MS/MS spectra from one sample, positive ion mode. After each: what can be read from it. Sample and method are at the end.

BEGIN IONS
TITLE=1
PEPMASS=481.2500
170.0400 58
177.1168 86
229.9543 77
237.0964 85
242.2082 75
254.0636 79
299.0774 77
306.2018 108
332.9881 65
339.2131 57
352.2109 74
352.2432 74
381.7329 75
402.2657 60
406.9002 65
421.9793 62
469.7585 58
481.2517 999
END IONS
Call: Ion formula probably C22H38N2NaO8+. This ion alone may not settle the call. Retention time: 5.1 min.

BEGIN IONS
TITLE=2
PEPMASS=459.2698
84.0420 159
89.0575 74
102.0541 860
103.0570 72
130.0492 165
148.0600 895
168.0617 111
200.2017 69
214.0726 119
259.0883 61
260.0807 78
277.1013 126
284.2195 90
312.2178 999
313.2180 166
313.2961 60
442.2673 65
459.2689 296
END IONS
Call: Ion C22H39N2O8+, likely [M+H]+ of C22H38N2O8; structure open. Likely class: Carboxylic acids and derivatives. Retention time: 5.1 min.
Peak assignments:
- 459.2689 C22H39N2O8+ (precursor)
- 313.2180 C21H29O2+
- 312.2178 C17H30NO4+
- 284.2195 C16H30NO3+
- 277.1013 C10H17N2O7+
- 214.0726 C9H12NO5+
- 200.2017 C12H26NO+
- 148.0600 C5H10NO4+
- 130.0492 C5H8NO3+
- 102.0541 C4H8NO2+
Ranked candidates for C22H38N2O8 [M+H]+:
- CCCCCCCCCCCC(=O)NC(CCC(=O)NC(CCC(=O)O)C(=O)O)C(=O)O: 0.38
- CCCCCCCCCCCC(=O)NC(CCC(=O)O)C(=O)OC(=O)CCC(N)C(=O)O: 0.13
- CCCCCCCCCCCC(=O)NC(CCC(=O)O)C(=O)OC(=O)C(N)CCC(=O)O: 0.07
- CCCCCCCCCCCC(=O)NC(CCC(=O)O)C(=O)NC(CCC(=O)O)C(=O)O (in silico): 0.04
- something else: 0.38

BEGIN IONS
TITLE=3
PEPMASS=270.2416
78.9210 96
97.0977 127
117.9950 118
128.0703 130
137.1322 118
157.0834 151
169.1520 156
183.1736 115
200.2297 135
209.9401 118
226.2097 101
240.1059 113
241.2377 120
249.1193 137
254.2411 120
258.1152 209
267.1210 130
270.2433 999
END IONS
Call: By mass alone: 137.1322 C10H17+. Retention time: 5.2 min.

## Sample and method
Species named by the depositors: Homo sapiens
MS platform: maXis
Study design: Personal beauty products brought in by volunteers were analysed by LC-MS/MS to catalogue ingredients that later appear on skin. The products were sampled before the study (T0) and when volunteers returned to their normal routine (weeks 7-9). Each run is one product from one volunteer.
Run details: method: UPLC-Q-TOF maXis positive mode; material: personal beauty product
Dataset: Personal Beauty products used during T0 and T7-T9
